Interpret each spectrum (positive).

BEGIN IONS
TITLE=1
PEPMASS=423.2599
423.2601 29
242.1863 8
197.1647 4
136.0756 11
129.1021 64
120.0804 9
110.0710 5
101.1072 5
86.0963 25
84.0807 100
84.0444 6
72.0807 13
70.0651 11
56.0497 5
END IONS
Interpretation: C21H35N4O5+; most likely C21H34N4O5 as [M+H]+. No structure assigned. RT = 3.1 min.
Possible structures for C21H34N4O5 [M+H]+ (probability): Lys-Tyr-Leu, CC(C)CC(NC(=O)C(Cc1ccc(O)cc1)NC(=O)C(N)CCCCN)C(=O)O, p=0.30; Lys-Tyr-Ile, CCC(C)C(NC(=O)C(Cc1ccc(O)cc1)NC(=O)C(N)CCCCN)C(=O)O, p=0.14; something else, p=0.56
Peak assignments: 423.2601 precursor; 242.1863 C12H24N3O2+; 197.1647 C11H21N2O+; 136.0756 C8H10NO+; 129.1021 C6H13N2O+; 120.0804 C8H10N+; 110.0710 C5H8N3+; 101.1072 C5H13N2+; 86.0963 C5H12N+; 84.0807 C5H10N+; 84.0444 C4H6NO+; 72.0807 C4H10N+; 70.0651 C4H8N+; 56.0497 C3H6N+

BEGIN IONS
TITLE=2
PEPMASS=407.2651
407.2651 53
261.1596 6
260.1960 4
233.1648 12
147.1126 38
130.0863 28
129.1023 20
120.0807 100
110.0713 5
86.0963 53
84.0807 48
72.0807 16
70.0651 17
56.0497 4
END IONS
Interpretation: Tentatively FIK, CCC(C)C(NC(=O)C(N)Cc1ccccc1)C(=O)NC(CCCCN)C(=O)O or a related isomer (C21H34N4O4, [M+H]+). Class: Polypeptides. RT = 3.2 min.
Possible structures for C21H34N4O4 [M+H]+ (probability): phenylalanylleucyllysine, CC(C)CC(NC(=O)C(N)Cc1ccccc1)C(=O)NC(CCCCN)C(=O)O, p=0.19; FIK, CCC(C)C(NC(=O)C(N)Cc1ccccc1)C(=O)NC(CCCCN)C(=O)O, p=0.13; leucylphenylalanyllysine, CC(C)CC(N)C(=O)NC(Cc1ccccc1)C(=O)NC(CCCCN)C(=O)O, p=0.03; something else, p=0.65
Peak assignments: 407.2651 precursor; 261.1596 C15H21N2O2+; 260.1960 C12H26N3O3+; 233.1648 C14H21N2O+; 147.1126 C6H15N2O2+; 130.0863 C6H12NO2+; 129.1023 C6H13N2O+; 120.0807 C8H10N+; 110.0713 C5H8N3+; 86.0963 C5H12N+; 84.0807 C5H10N+; 72.0807 C4H10N+; 70.0651 C4H8N+; 56.0497 C3H6N+

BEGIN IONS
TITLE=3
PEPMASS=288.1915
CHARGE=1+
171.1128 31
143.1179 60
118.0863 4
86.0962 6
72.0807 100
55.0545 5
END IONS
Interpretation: [M+H]+ of C13H25N3O4; probably Ala-Val-Val, CC(N)C(=O)NC(C(=O)NC(C(=O)O)C(C)C)C(C)C or a near isomer. Class: Polypeptides. RT = 3.2 min.
Possible structures for C13H25N3O4 [M+H]+ (probability): Ala-Val-Val, CC(N)C(=O)NC(C(=O)NC(C(=O)O)C(C)C)C(C)C, p=0.71; something else, p=0.29
Peak assignments: 171.1128 C8H15N2O2+; 143.1179 C7H15N2O+; 118.0863 C5H12NO2+; 86.0962 C5H12N+; 72.0807 C4H10N+; 55.0545 C4H7+

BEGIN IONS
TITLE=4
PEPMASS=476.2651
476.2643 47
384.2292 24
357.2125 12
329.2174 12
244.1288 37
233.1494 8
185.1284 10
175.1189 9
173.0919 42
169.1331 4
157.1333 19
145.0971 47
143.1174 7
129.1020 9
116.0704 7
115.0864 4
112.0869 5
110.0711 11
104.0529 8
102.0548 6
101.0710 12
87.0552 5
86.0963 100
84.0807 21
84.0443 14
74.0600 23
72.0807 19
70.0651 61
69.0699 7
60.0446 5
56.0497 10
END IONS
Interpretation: Small ions: 173.0919 C7H13N2O3+, 157.1333 C8H17N2O+, 145.0971 C6H13N2O2+, 143.1174 C7H15N2O+, 129.1020 C6H13N2O+, 116.0704 C5H10NO2+, 112.0869 C5H10N3+, 110.0711 C5H8N3+, 102.0548 C4H8NO2+, 101.0710 C4H9N2O+, 87.0552 C3H7N2O+, 86.0963 C5H12N+, 84.0807 C5H10N+, 84.0443 C4H6NO+, 74.0600 C3H8NO+, 72.0807 C4H10N+, 70.0651 C4H8N+, 69.0699 C5H9+, 60.0446 C2H6NO+, 56.0497 C3H6N+. Commonly read as 86.0963 (leucine or isoleucine immonium), 84.0807 (lysine or pipecolate immonium), 70.0651 (proline immonium), though other structures fit. RT = 3.2 min

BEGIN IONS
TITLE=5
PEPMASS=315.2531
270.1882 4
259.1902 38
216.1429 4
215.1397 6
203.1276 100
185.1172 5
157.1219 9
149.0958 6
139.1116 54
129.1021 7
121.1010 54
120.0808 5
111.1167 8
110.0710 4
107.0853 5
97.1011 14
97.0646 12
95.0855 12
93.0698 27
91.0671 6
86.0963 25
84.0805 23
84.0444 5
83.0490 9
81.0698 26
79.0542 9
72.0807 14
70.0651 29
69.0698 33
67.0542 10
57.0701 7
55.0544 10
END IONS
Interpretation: Losses from the precursor: C4H8 to 259.1902. Small ions: 157.1219 C9H17O2+, 139.1116 C9H15O+, 111.1167 C8H15+, 97.1011 C7H13+, 97.0646 C6H9O+, 95.0855 C7H11+, 93.0698 C7H9+, 86.0963 C5H12N+, 84.0805 C5H10N+, 84.0444 C4H6NO+, 83.0490 C5H7O+, 81.0698 C6H9+, 79.0542 C6H7+, 72.0807 C4H10N+, 70.0651 C4H8N+, 69.0698 C5H9+, 67.0542 C5H7+, 57.0701 C4H9+, 55.0544 C4H7+. Commonly read as 86.0963 (leucine or isoleucine immonium), 84.0805 (lysine or pipecolate immonium), 70.0651 (proline immonium), though other structures fit. RT = 3.2 min

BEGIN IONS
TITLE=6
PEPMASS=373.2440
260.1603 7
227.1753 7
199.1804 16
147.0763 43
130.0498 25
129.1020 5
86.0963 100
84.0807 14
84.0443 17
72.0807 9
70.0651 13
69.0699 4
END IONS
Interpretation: Tentatively Ile-Ile-Gln, CCC(C)C(N)C(=O)NC(C(=O)NC(CCC(N)=O)C(=O)O)C(C)CC or a related isomer (C17H32N4O5, [M+H]+). RT = 3.2 min.
Possible structures for C17H32N4O5 [M+H]+ (probability): Ile-Ile-Gln, CCC(C)C(N)C(=O)NC(C(=O)NC(CCC(N)=O)C(=O)O)C(C)CC, p=0.17; Ile-Leu-Gln, CCC(C)C(N)C(=O)NC(CC(C)C)C(=O)NC(CCC(N)=O)C(=O)O, p=0.05; Leu-Ile-Gln, CCC(C)C(NC(=O)C(N)CC(C)C)C(=O)NC(CCC(N)=O)C(=O)O, p=0.04; Leu-Leu-Gln, CC(C)CC(N)C(=O)NC(CC(C)C)C(=O)NC(CCC(N)=O)C(=O)O, p=0.04; something else, p=0.70
Peak assignments: 260.1603 C11H22N3O4+; 227.1753 C12H23N2O2+; 199.1804 C11H23N2O+; 147.0763 C5H11N2O3+; 130.0498 C5H8NO3+; 129.1020 C6H13N2O+; 86.0963 C5H12N+; 84.0807 C5H10N+; 84.0443 C4H6NO+; 72.0807 C4H10N+; 70.0651 C4H8N+; 69.0699 C5H9+

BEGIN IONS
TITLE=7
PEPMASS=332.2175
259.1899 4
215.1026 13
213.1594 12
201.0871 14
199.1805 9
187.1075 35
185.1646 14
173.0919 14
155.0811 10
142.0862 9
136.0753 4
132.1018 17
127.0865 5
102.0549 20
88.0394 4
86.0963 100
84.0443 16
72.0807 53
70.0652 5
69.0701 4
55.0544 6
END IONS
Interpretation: C15H30N3O5+; most likely C15H29N3O5 as [M+H]+. No structure assigned. RT = 3.2 min.
Possible structures for C15H29N3O5 [M+H]+ (probability): Ile-Ile-Ser, CCC(C)C(N)C(=O)NC(C(=O)NC(CO)C(=O)O)C(C)CC, p=0.09; Ile-Leu-Ser, CCC(C)C(N)C(=O)NC(CC(C)C)C(=O)NC(CO)C(=O)O, p=0.08; Leu-Ile-Ser, CCC(C)C(NC(=O)C(N)CC(C)C)C(=O)NC(CO)C(=O)O, p=0.07; Leu-Leu-Ser, CC(C)CC(N)C(=O)NC(CC(C)C)C(=O)NC(CO)C(=O)O, p=0.05; something else, p=0.71
Peak assignments: 259.1899 C14H27O4+; 215.1026 C9H15N2O4+; 213.1594 C11H21N2O2+; 201.0871 C8H13N2O4+; 199.1805 C11H23N2O+; 187.1075 C8H15N2O3+; 185.1646 C10H21N2O+; 173.0919 C7H13N2O3+; 155.0811 C7H11N2O2+; 142.0862 C7H12NO2+; 136.0753 C8H10NO+; 132.1018 C6H14NO2+; 127.0865 C6H11N2O+; 102.0549 C4H8NO2+; 88.0394 C3H6NO2+; 86.0963 C5H12N+; 84.0443 C4H6NO+; 72.0807 C4H10N+; 70.0652 C4H8N+; 69.0701 C5H9+; 55.0544 C4H7+

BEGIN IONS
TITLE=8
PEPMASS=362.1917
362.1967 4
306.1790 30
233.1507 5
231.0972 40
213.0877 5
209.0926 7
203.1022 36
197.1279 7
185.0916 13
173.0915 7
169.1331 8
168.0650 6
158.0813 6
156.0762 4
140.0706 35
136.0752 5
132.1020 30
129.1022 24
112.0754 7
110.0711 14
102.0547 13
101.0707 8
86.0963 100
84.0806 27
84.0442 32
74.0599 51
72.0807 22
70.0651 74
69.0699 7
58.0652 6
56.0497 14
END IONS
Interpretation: Tentatively Thr-Glu-Ile, CCC(C)C(NC(=O)C(CCC(=O)O)NC(=O)C(N)C(C)O)C(=O)O or a related isomer (C15H27N3O7, [M+H]+). RT = 3.2 min.
Possible structures for C15H27N3O7 [M+H]+ (probability): Thr-Glu-Leu, CC(C)CC(NC(=O)C(CCC(=O)O)NC(=O)C(N)C(C)O)C(=O)O, p=0.25; Thr-Glu-Ile, CCC(C)C(NC(=O)C(CCC(=O)O)NC(=O)C(N)C(C)O)C(=O)O, p=0.09; something else, p=0.66
Peak assignments: 231.0972 C9H15N2O5+; 213.0877 C9H13N2O4+; 203.1022 C8H15N2O4+; 197.1279 C10H17N2O2+; 185.0916 C8H13N2O3+; 173.0915 C7H13N2O3+; 169.1331 C9H17N2O+; 168.0650 C8H10NO3+; 158.0813 C7H12NO3+; 156.0762 C6H10N3O2+; 140.0706 C7H10NO2+; 136.0752 C8H10NO+; 132.1020 C6H14NO2+; 129.1022 C6H13N2O+; 112.0754 C6H10NO+; 110.0711 C5H8N3+; 102.0547 C4H8NO2+; 101.0707 C4H9N2O+; 86.0963 C5H12N+; 84.0806 C5H10N+; 84.0442 C4H6NO+; 74.0599 C3H8NO+; 72.0807 C4H10N+; 70.0651 C4H8N+; 69.0699 C5H9+; 58.0652 C3H8N+; 56.0497 C3H6N+

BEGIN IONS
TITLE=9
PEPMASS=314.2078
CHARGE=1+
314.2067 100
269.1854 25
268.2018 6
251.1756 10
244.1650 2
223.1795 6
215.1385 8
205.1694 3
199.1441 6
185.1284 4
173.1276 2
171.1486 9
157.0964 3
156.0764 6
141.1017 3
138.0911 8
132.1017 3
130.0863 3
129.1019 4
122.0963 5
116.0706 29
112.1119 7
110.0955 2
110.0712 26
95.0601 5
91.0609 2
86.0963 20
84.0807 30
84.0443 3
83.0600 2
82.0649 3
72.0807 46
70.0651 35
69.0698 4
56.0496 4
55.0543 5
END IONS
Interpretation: Ion formula probably C15H28N3O4+. A better scan would help confirm this. RT = 3.2 min.
Peak assignments: 314.2067 precursor; 269.1854 C14H25N2O3+; 268.2018 C14H26N3O2+; 251.1756 C14H23N2O2+; 244.1650 C11H22N3O3+; 223.1795 C13H23N2O+; 215.1385 C10H19N2O3+; 205.1694 C13H21N2+; 199.1441 C10H19N2O2+; 185.1284 C9H17N2O2+; 173.1276 C8H17N2O2+; 171.1486 C9H19N2O+; 157.0964 C7H13N2O2+; 156.0764 C6H10N3O2+; 141.1017 C7H13N2O+; 138.0911 C8H12NO+; 132.1017 C6H14NO2+; 130.0863 C6H12NO2+; 129.1019 C6H13N2O+; 122.0963 C8H12N+; 116.0706 C5H10NO2+; 112.1119 C7H14N+; 110.0955 C7H12N+; 110.0712 C5H8N3+; 95.0601 C5H7N2+; 86.0963 C5H12N+; 84.0807 C5H10N+; 84.0443 C4H6NO+; 83.0600 C4H7N2+; 82.0649 C5H8N+; 72.0807 C4H10N+; 70.0651 C4H8N+; 69.0698 C5H9+; 56.0496 C3H6N+; 55.0543 C4H7+

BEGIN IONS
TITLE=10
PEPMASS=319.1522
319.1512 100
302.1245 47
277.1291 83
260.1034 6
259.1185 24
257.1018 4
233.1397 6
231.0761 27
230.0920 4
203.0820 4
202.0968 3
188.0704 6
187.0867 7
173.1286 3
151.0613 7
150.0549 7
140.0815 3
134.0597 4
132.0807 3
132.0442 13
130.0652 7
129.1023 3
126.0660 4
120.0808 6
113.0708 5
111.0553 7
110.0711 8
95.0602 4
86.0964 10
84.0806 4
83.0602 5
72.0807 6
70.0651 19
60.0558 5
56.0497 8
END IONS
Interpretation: Ion formula probably C14H19N6O3+. A better scan would help confirm this. RT = 3.2 min.
Peak assignments: 319.1512 precursor; 302.1245 C14H16N5O3+; 277.1291 C13H17N4O3+; 260.1034 C13H14N3O3+; 259.1185 C13H15N4O2+; 233.1397 C12H17N4O+; 231.0761 C12H11N2O3+; 230.0920 C12H12N3O2+; 203.0820 C11H11N2O2+; 202.0968 C11H12N3O+; 188.0704 C11H10NO2+; 187.0867 C11H11N2O+; 151.0613 C6H7N4O+; 150.0549 C8H8NO2+; 140.0815 C6H10N3O+; 134.0597 C8H8NO+; 132.0807 C9H10N+; 132.0442 C8H6NO+; 130.0652 C9H8N+; 129.1023 C6H13N2O+; 126.0660 C5H8N3O+; 120.0808 C8H10N+; 113.0708 C5H9N2O+; 111.0553 C5H7N2O+; 110.0711 C5H8N3+; 95.0602 C5H7N2+; 86.0964 C5H12N+; 84.0806 C5H10N+; 83.0602 C4H7N2+; 72.0807 C4H10N+; 70.0651 C4H8N+; 56.0497 C3H6N+

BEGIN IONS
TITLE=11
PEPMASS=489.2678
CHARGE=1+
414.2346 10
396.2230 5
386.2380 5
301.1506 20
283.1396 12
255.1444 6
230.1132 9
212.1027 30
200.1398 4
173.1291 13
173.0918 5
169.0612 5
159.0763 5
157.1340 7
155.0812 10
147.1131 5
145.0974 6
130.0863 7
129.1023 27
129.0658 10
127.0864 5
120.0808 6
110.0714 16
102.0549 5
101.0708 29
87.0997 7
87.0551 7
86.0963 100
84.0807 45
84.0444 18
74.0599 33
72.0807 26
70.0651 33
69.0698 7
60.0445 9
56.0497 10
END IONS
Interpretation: Tentative formulas, best first: C23H38N4NaO6+ (score 0.08, explains 96%). Small ions: 173.0918 C7H13N2O3+, 169.0612 C7H9N2O3+, 157.1340 C8H17N2O+, 155.0812 C7H11N2O2+, 145.0974 C6H13N2O2+, 130.0863 C6H12NO2+, 129.1023 C6H13N2O+, 129.0658 C5H9N2O2+, 127.0864 C6H11N2O+, 120.0808 C8H10N+, 110.0714 C5H8N3+, 102.0549 C4H8NO2+, 101.0708 C4H9N2O+, 87.0551 C3H7N2O+, 86.0963 C5H12N+, 84.0807 C5H10N+, 84.0444 C4H6NO+, 74.0599 C3H8NO+, 72.0807 C4H10N+, 70.0651 C4H8N+, 69.0698 C5H9+, 60.0445 C2H6NO+, 56.0497 C3H6N+. Commonly read as 110.0714 (histidine immonium), 86.0963 (leucine or isoleucine immonium), 84.0807 (lysine or pipecolate immonium), though other structures fit. RT = 3.2 min

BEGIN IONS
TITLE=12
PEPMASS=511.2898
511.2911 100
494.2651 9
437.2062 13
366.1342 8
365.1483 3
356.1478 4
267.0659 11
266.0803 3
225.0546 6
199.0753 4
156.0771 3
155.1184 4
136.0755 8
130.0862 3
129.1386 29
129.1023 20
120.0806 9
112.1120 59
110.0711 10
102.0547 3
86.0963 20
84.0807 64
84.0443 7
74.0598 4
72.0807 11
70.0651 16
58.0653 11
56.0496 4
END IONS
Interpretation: Ion formula probably C28H39N4O5+. Another ion of the same compound would help confirm this. RT = 3.2 min.
Peak assignments: 511.2911 precursor; 494.2651 C28H36N3O5+; 437.2062 C25H29N2O5+; 366.1342 C21H20NO5+; 365.1483 C21H21N2O4+; 266.0803 C16H12NO3+; 225.0546 C14H9O3+; 199.0753 C13H11O2+; 156.0771 C6H10N3O2+; 155.1184 C8H15N2O+; 136.0755 C8H10NO+; 130.0862 C6H12NO2+; 129.1386 C7H17N2+; 129.1023 C6H13N2O+; 120.0806 C8H10N+; 112.1120 C7H14N+; 110.0711 C5H8N3+; 102.0547 C4H8NO2+; 86.0963 C5H12N+; 84.0807 C5H10N+; 84.0443 C4H6NO+; 74.0598 C3H8NO+; 72.0807 C4H10N+; 70.0651 C4H8N+; 58.0653 C3H8N+; 56.0496 C3H6N+

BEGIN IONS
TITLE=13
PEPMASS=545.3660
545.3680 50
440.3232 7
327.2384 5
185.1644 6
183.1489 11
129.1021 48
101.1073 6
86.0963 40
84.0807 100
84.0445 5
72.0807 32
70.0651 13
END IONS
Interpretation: C25H49N6O7+; most likely C25H48N6O7 as [M+H]+. No structure assigned. Class: Carboxylic acids and derivatives. RT = 3.3 min.
Possible structures for C25H48N6O7 [M+H]+ (probability): CCC(C)C(NC(=O)C(NC(=O)C(NC(=O)C(N)CCCCN)C(C)C)C(C)C)C(=O)NC(CO)C(=O)O (in silico), p=0.09; CC(C)CC(NC(=O)C(NC(=O)C(NC(=O)C(N)CCCCN)C(C)C)C(C)C)C(=O)NC(CO)C(=O)O (in silico), p=0.03; something else, p=0.88
Peak assignments: 545.3680 precursor; 440.3232 C22H42N5O4+; 327.2384 C16H31N4O3+; 185.1644 C10H21N2O+; 183.1489 C10H19N2O+; 129.1021 C6H13N2O+; 101.1073 C5H13N2+; 86.0963 C5H12N+; 84.0807 C5H10N+; 84.0445 C4H6NO+; 72.0807 C4H10N+; 70.0651 C4H8N+

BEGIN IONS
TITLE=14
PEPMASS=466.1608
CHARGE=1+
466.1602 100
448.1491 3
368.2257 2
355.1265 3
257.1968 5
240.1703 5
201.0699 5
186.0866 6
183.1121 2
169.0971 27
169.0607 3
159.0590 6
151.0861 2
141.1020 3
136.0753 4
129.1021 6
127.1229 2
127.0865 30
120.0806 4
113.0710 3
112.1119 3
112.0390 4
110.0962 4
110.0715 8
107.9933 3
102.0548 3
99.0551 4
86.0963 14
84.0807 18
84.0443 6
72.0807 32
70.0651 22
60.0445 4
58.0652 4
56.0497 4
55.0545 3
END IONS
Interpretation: Tentative formulas, best first: C24H24N3O7+ (score 0.60, explains 92%). Top candidate: [M+H]+ of C24H23N3O7. Under C24H24N3O7+: peaks explained: 448.1491 C24H22N3O6+, 201.0699 C16H9+, 186.0866 C7H12N3O3+, 183.1121 C9H15N2O2+, 169.0971 C8H13N2O2+, 169.0607 C7H9N2O3+, 151.0861 C8H11N2O+, 141.1020 C7H13N2O+, 136.0753 C8H10NO+, 129.1021 C6H13N2O+, 127.1229 C7H15N2+, 127.0865 C6H11N2O+, 120.0806 C8H10N+, 113.0710 C5H9N2O+, 112.1119 C7H14N+, 112.0390 C5H6NO2+, 110.0962 C7H12N+, 110.0715 C5H8N3+, 107.9933 CH2NO5+, 102.0548 C4H8NO2+, 99.0551 C4H7N2O+, 86.0963 C5H12N+, 84.0807 C5H10N+, 84.0443 C4H6NO+, 72.0807 C4H10N+, 70.0651 C4H8N+, 60.0445 C2H6NO+, 58.0652 C3H8N+, 56.0497 C3H6N+, 55.0545 C4H7+. RT = 3.3 min

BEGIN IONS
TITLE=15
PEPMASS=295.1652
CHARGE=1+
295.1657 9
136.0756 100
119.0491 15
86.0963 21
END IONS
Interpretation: [M+H]+ of C15H22N2O4; probably Ile-Tyr, CCC(C)C(N)C(=O)NC(Cc1ccc(O)cc1)C(=O)O or a near isomer. RT = 3.3 min.
Possible structures for C15H22N2O4 [M+H]+ (probability): H-Leu-Tyr-OH, CC(C)CC(N)C(=O)NC(Cc1ccc(O)cc1)C(=O)O, p=0.30; Ile-Tyr, CCC(C)C(N)C(=O)NC(Cc1ccc(O)cc1)C(=O)O, p=0.06; H-Tyr-Leu-OH, CC(C)CC(NC(=O)C(N)Cc1ccc(O)cc1)C(=O)O, p=0.06; something else, p=0.58
Peak assignments: 295.1657 precursor; 136.0756 C8H10NO+; 119.0491 C8H7O+; 86.0963 C5H12N+

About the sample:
Source: Mus musculus
MS platform: Q Exactive
Genotype: wild type
Extract: 70% methanol
Material: feces
Dataset: BAAT knockout mouse metabolome
Keywords: Mouse, bile acid, BAAT
MassIVE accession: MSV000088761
